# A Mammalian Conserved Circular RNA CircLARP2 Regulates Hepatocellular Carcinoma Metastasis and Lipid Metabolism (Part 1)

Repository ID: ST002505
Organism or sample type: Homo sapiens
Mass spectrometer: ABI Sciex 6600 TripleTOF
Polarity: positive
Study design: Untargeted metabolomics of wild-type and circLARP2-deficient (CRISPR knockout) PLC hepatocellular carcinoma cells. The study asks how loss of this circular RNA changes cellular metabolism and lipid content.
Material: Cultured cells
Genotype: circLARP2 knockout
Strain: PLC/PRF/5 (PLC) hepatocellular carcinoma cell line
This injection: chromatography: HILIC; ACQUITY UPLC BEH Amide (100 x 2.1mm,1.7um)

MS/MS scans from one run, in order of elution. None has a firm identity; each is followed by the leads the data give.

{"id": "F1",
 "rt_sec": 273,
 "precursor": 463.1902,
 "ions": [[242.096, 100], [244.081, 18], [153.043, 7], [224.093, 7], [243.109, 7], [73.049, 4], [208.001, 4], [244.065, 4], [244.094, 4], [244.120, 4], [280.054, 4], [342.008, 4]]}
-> Formula candidates: C19H31N2O11+ (score 0.14, explains 89%). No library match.

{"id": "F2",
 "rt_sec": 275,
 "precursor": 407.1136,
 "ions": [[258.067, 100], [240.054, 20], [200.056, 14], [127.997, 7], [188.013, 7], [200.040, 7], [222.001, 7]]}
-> Formula candidates: C15H23N2O9S+ (score 0.10, explains 100%). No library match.

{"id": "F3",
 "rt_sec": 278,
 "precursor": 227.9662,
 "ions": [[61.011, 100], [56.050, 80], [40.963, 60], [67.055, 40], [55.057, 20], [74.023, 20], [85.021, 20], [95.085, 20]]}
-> No confident formula. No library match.

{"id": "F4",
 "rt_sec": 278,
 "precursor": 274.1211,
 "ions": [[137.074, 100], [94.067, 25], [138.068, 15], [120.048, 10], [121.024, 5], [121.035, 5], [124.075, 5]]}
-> Formula candidates: C11H20N3O3S+ (score 0.35, explains 67%). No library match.

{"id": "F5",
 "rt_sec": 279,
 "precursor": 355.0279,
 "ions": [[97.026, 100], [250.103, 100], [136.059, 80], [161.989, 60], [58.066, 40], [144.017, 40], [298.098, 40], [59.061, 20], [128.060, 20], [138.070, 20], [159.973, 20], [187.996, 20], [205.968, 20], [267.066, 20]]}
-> Low-mass fragments fit 59.061 C2H7N2+, 58.066 C3H8N+. No confident formula. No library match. The spectrum may be mixed.

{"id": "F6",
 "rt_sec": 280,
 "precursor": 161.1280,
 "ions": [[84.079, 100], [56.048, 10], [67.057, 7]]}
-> The ion is C7H17N2O2+. This scan alone may not settle the call. Much of the strong signal is not assigned to this ion.

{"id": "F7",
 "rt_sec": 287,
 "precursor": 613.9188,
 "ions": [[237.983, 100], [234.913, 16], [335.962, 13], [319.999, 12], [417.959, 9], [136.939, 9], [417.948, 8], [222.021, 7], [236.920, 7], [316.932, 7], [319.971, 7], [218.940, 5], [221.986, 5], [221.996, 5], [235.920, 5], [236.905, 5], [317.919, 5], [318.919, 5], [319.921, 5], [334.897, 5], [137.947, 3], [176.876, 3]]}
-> Likely inorganic or metal-containing ion.

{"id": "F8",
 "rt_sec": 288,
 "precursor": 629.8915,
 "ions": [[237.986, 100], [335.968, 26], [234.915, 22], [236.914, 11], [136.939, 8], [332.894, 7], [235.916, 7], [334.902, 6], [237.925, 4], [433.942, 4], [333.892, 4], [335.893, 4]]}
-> Likely inorganic or metal-containing ion.

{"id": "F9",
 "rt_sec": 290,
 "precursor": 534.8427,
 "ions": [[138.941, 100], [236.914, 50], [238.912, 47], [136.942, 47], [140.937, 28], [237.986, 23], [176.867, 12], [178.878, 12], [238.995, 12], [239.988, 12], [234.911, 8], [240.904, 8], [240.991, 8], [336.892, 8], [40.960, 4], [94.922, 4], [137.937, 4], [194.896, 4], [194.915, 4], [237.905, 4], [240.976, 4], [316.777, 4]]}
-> Likely inorganic or metal-containing ion.

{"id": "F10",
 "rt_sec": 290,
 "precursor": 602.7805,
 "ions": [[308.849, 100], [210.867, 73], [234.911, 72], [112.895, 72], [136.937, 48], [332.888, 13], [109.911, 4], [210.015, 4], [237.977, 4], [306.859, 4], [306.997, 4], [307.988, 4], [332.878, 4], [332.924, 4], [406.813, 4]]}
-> Likely inorganic or metal-containing ion.

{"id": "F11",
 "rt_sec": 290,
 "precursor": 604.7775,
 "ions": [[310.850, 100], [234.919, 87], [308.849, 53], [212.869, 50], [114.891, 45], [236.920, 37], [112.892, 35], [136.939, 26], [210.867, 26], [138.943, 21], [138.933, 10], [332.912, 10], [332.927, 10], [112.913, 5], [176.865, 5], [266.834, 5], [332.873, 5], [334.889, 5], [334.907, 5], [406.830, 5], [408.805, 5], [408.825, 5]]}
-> Likely inorganic or metal-containing ion.

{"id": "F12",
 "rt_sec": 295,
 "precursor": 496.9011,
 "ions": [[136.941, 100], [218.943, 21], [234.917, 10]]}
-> Likely inorganic or metal-containing ion. This scan alone may not settle the call.

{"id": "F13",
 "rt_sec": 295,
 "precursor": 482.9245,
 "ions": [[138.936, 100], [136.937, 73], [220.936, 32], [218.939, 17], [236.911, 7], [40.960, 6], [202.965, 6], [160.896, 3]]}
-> Likely inorganic or metal-containing ion.

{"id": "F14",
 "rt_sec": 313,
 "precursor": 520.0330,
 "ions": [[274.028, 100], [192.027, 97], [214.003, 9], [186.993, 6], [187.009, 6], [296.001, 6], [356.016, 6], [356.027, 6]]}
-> Formula candidates: C14H19NO18P+ (score 0.34, explains 100%). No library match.

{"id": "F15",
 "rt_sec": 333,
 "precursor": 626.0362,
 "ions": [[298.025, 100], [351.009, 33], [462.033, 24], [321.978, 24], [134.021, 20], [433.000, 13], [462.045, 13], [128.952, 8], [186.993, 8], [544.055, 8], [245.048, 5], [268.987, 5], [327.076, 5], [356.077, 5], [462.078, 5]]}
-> No confident formula. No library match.

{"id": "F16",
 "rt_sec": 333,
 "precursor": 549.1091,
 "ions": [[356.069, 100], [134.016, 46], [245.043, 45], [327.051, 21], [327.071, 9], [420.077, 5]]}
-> No confident formula. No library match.

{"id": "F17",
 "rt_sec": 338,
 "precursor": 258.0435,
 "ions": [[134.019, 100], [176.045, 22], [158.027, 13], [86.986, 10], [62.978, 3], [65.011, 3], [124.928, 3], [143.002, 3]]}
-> Formula candidates: C10H12NO5S+ (score 0.27, explains 83%). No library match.

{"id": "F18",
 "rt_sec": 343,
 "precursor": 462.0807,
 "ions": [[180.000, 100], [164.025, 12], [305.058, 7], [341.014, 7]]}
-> Formula candidates: C16H20N3O11S+ (score 0.20, explains 100%). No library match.

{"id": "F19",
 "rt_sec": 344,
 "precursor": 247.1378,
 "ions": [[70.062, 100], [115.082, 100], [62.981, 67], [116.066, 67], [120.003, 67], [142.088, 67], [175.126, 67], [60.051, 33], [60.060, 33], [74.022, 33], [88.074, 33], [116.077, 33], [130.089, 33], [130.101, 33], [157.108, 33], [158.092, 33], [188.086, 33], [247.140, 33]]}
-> Ion formula probably C9H19N4O4+. This scan alone may not settle the call.

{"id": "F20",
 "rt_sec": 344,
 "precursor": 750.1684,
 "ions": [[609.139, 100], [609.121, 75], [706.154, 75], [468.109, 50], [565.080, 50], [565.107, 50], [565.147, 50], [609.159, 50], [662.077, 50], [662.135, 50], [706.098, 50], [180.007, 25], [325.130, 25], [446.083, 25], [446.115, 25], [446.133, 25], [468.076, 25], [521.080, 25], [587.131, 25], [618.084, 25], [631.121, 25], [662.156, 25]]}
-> No confident formula. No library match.

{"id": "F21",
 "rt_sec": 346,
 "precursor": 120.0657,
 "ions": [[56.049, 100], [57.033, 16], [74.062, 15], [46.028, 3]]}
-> [M+H]+ of C4H9NO3; best candidate, uncertain: threonine, CC(O)C(N)C(=O)O. Likely class: Carboxylic acids and derivatives.
Annotated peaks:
  56.049 = C3H6N+ (CH2O2 + H2O lost)
  57.033 = C3H5O+ (CH5NO2 lost)
Structure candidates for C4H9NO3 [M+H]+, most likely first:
  threonine, CC(O)C(N)C(=O)O: 0.51
  N-(1,1-dihydroxypropan-2-yl)formamide, CC(NC=O)C(O)O: 0.04
  N-(1,2-dihydroxypropyl)formamide, CC(O)C(O)NC=O: 0.03
  other: 0.42

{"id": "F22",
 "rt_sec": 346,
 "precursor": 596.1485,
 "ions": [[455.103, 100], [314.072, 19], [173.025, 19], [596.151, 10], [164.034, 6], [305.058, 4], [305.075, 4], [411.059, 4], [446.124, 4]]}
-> No confident formula. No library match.
